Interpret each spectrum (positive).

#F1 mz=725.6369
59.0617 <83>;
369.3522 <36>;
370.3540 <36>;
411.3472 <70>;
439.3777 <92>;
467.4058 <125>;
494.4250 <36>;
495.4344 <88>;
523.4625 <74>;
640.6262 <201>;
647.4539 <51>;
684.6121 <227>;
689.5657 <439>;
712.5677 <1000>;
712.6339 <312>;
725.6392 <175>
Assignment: Best ion formula, uncertain: C43H85N2O6+. Another ion of the same compound would help confirm this. Some main peaks are unassigned, so the spectrum may be mixed. It comes off at 550 s.

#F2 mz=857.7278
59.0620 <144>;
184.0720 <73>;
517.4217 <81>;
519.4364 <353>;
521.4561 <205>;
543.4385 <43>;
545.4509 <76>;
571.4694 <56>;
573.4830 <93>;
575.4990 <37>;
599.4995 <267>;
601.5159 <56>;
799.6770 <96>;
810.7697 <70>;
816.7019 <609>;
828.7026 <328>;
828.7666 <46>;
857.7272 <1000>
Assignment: Best ion formula, uncertain: C53H97N2O6+. Another ion of the same compound would help confirm this. It comes off at 586 s.
Peaks:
857.7272 C53H97N2O6+ (precursor)
828.7026 C52H94NO6+ loss of CH3N
816.7019 C51H94NO6+ loss of C2H3N
799.6770 C51H91O6+ loss of C2H6N2
545.4509 C30H61N2O6+
521.4561 C33H61O4+
184.0720 C9H12O4+•

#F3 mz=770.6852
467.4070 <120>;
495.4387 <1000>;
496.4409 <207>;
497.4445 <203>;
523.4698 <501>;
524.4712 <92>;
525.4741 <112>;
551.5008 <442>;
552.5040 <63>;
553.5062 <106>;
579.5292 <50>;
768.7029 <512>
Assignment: Best ion formula, uncertain: C46H92NO7+. It comes off at 605 s.
Peaks:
551.5008 C35H67O4+
523.4698 C33H63O4+
495.4387 C31H59O4+
467.4070 C29H55O4+

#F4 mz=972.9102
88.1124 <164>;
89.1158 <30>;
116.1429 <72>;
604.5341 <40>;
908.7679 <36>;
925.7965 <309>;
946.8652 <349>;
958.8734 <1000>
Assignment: Fragments with one fitting formula: 116.1429 C7H18N+, 88.1124 C5H14N+. It comes off at 630 s.

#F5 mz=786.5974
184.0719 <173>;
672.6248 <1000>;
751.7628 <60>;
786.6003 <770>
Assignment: Best ion formula, uncertain: C44H85NO8P+. It comes off at 538 s.

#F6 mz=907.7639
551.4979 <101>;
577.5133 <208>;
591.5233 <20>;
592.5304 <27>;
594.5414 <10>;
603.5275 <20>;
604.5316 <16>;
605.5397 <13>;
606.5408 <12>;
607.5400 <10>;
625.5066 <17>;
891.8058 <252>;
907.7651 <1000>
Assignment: Best ion formula, uncertain: C57H104NaO6+. Another ion of the same compound would help confirm this. It comes off at 637 s.
Peaks:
907.7651 C57H104NaO6+ (precursor)
603.5275 C37H72NaO4+
577.5133 C35H70NaO4+
551.4979 C33H68NaO4+

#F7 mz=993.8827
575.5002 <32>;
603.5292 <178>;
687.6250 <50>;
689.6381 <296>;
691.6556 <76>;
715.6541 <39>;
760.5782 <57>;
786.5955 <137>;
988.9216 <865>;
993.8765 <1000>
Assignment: Best ion formula, uncertain: C63H118NaO6+. Another ion of the same compound would help confirm this. It comes off at 702 s.

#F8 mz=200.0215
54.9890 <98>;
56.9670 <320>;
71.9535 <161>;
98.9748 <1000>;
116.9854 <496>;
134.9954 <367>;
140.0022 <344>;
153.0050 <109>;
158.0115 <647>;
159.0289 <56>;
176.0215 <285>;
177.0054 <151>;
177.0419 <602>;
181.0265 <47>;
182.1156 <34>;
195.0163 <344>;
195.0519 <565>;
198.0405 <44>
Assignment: Likely calcium adduct ion: CaC6H10NO4+. It comes off at 1067 s.

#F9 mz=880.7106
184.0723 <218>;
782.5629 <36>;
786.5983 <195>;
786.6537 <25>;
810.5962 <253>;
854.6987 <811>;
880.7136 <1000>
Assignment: A weak lead: PC O-44:4, C52H98NO7P, [M+H]+. It comes off at 548 s.
Peaks:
880.7136 C52H99NO7P+ (precursor)
854.6987 C50H97NO7P+ loss of C2H2
184.0723 C5H15NO4P+

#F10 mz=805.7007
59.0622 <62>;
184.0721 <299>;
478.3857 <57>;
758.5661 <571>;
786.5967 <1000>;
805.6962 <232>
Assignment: Best ion formula, uncertain: C49H93N2O6+. Another ion of the same compound would help confirm this. Some main peaks are unassigned, so the spectrum may be mixed. It comes off at 578 s.

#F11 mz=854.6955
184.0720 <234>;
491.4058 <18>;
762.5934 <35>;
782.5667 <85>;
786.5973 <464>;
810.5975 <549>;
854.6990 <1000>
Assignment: Best ion formula, uncertain: C50H97NO7P+. A better scan would help confirm this. It comes off at 548 s.

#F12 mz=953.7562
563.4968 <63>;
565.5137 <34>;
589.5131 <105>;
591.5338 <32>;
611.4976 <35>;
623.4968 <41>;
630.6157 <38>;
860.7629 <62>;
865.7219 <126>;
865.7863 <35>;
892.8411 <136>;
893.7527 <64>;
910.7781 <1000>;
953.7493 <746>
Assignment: Ion formula C61H102NaO6+; adduct and structure open. Another ion of the same compound would help confirm this. It comes off at 623 s.

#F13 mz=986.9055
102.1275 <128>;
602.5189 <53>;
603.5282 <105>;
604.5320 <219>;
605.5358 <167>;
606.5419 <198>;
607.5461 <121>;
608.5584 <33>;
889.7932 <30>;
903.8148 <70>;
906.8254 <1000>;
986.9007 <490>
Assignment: Best ion formula, uncertain: C63H120NO6+. It comes off at 643 s.
Peaks:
986.9007 C63H120NO6+ (precursor)
906.8254 C60H108NO4+ loss of C3H12O2
606.5419 C38H72NO4+
605.5358 C38H71NO4+•
604.5320 C38H70NO4+

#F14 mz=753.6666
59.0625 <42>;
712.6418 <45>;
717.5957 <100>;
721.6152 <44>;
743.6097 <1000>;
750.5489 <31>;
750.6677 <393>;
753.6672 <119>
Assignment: Best ion formula, uncertain: C45H89N2O6+. Another ion of the same compound would help confirm this. Some main peaks are unassigned, so the spectrum may be mixed. It comes off at 573 s.

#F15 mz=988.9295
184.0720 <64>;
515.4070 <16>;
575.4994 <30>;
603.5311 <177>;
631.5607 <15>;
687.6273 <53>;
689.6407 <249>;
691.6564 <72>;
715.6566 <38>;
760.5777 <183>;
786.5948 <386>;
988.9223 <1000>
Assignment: Best ion formula, uncertain: C63H122NO6+. A better scan would help confirm this. It comes off at 702 s.
Peaks:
988.9223 C63H122NO6+ (precursor)
715.6566 C47H87O4+
691.6564 C45H87O4+
689.6407 C45H85O4+
687.6273 C45H83O4+
603.5311 C39H71O4+
575.4994 C37H67O4+
515.4070 C33H55O4+
184.0720 C9H12O4+•

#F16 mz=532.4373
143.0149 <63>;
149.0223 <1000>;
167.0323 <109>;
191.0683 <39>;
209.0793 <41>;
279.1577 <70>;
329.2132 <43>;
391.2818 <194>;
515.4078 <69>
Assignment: Candidate ion formulas, none certain: C30H62NO4S+ (score 0.17, explains 56%). It comes off at 701 s.

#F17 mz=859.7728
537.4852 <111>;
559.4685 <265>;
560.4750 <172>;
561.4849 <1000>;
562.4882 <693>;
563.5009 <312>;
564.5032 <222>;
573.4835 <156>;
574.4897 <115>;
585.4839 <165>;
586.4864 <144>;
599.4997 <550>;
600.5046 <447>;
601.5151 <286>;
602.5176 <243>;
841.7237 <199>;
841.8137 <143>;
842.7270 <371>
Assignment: Best ion formula, uncertain: C55H103O6+. It comes off at 611 s.

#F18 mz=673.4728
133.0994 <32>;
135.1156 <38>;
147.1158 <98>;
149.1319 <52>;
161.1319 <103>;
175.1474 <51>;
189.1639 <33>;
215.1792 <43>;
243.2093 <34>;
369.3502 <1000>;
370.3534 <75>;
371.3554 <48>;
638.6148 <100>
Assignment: Fragments with one fitting formula: 161.1319 C12H17+, 149.1319 C11H17+, 147.1158 C11H15+. It comes off at 557 s.

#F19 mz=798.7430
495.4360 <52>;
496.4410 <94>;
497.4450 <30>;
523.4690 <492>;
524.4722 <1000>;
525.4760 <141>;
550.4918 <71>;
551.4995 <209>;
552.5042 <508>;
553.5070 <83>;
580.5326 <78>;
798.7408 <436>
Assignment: Best ion formula, uncertain: C49H98NO6+. The selected precursor is its M+2 isotope peak. It comes off at 623 s.

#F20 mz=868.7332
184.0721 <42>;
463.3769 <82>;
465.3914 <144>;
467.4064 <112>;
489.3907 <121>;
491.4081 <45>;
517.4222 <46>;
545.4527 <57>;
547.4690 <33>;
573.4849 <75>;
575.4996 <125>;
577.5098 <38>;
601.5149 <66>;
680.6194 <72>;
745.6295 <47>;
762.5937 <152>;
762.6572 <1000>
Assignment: Best ion formula, uncertain: C55H98NO6+. Class: Glycerolipids. It comes off at 565 s.
Peaks:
762.6572 C47H88NO6+ loss of C8H10
745.6295 C47H85O6+ loss of C8H13N
680.6194 C42H82NO5+ loss of C13H16O
601.5149 C39H69O4+
575.4996 C37H67O4+
573.4849 C37H65O4+
545.4527 C35H61O4+
517.4222 C33H57O4+
491.4081 C31H55O4+
489.3907 C31H53O4+
467.4064 C29H55O4+
465.3914 C29H53O4+
463.3769 C29H51O4+

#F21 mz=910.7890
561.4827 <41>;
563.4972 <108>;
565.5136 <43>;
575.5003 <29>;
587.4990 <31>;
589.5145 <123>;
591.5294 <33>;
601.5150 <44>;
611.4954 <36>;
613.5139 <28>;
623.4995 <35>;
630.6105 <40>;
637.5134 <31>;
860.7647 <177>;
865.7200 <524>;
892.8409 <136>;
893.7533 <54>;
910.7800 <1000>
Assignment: Not annotated. It comes off at 622 s.

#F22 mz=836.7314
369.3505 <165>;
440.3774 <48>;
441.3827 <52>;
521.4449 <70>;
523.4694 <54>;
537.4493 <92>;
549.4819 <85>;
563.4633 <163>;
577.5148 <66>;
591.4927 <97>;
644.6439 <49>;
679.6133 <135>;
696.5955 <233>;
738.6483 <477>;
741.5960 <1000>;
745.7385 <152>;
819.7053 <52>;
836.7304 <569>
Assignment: Best ion formula, uncertain: C51H98NO7+. This spectrum alone may not be enough to confirm it. It comes off at 558 s.

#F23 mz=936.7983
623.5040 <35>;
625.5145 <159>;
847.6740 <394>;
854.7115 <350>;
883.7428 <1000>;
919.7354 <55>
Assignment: Ion formula C60H106NO6+; adduct and structure open. It comes off at 589 s.

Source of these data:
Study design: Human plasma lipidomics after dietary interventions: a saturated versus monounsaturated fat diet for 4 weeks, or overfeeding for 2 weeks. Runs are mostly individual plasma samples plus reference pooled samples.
Run type: pooled QC
Study: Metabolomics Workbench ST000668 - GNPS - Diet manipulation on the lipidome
Keywords: Metabolomics Workbench, ST000668, MS analysis
Repository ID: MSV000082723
